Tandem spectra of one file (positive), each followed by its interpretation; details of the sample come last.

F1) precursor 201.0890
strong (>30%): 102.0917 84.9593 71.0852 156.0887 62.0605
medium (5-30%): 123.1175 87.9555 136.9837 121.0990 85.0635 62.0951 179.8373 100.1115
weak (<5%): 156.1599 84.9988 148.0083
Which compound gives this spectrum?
Not annotated. RT 12.4 min.

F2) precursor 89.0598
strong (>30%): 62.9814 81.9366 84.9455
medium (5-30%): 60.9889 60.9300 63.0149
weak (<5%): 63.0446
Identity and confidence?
Tentative composition C4H9O2+. This ion alone may not settle the call. Some main peaks are unassigned, so the spectrum may be mixed. RT 12.4 min.

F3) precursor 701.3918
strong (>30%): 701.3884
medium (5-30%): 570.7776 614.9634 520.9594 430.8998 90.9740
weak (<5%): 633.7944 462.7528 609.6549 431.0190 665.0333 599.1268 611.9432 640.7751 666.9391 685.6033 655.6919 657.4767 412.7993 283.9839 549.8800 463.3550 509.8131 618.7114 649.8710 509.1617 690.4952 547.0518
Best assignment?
Tentative composition C30H62NaO16+. This ion alone may not settle the call. RT 12.4 min.

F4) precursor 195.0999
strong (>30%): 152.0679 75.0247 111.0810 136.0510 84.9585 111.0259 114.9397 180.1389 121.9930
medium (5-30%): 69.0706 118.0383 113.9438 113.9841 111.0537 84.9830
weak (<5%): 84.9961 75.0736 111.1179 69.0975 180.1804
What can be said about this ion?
Not annotated. RT 12.4 min.

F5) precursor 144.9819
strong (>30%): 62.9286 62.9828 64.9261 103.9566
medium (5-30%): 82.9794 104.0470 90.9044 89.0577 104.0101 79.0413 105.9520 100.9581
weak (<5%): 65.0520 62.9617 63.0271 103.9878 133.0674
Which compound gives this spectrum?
Likely inorganic or metal-containing ion. (p = 0.80). RT 12.4 min.

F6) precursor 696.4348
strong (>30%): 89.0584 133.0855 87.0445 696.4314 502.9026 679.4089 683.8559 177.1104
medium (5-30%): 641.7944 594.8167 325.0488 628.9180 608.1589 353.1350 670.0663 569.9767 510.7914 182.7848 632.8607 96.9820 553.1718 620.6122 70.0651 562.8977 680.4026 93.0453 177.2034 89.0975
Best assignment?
Tentative composition C30H66NO16+. RT 12.4 min.

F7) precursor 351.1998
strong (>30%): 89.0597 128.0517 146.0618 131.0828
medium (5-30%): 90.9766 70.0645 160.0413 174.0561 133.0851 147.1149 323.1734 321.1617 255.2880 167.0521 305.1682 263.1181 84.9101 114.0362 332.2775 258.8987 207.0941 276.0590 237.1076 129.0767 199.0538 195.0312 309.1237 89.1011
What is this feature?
No confident match or formula. RT 12.5 min.

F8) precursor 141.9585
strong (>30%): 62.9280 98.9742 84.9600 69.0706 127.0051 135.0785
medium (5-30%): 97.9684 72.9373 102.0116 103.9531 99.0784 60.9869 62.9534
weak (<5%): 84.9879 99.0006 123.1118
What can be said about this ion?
Likely inorganic or metal-containing ion. This scan alone may not settle the call. (p = 0.78). RT 12.5 min.

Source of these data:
Organism: Homo sapiens
Instrument: 6540 Q-TOF LC/MS
Treatment: unstimulated control
Time: 16 h
Material: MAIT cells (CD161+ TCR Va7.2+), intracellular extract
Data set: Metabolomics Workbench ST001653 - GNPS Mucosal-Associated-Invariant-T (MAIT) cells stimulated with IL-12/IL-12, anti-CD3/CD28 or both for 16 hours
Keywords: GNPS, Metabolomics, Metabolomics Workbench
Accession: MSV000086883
